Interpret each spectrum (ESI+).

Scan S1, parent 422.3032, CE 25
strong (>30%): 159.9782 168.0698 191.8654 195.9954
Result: Best ion formula, uncertain: C23H45KNO3+. Another ion of the same compound would help confirm this. Much of the strong signal is not assigned to this ion. It comes off at 5.9 min.

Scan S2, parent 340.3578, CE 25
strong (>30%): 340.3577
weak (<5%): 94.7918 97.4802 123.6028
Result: Ion formula C22H46NO+; adduct and structure open. A better scan would help confirm this. It comes off at 6.0 min.

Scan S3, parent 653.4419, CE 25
strong (>30%): 119.0859 [C9H11+]
weak (<5%): 91.0550 133.0652 239.2379
Result: Best ion formula, uncertain: C40H61O7+. Another ion of the same compound would help confirm this. (p = 0.81). It comes off at 6.0 min.

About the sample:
Source: Homo sapiens
Acquired on: Thermo Q Exactive Orbitrap
Run details: blank or medium control
Sample metadata: method: positive ion mode; medium: DMEM with 10% fetal bovine serum; extract: methanol-chloroform lipid extraction; genotype: control shRNA (shNC); strain: RCC4; material: renal cancer cells
Study: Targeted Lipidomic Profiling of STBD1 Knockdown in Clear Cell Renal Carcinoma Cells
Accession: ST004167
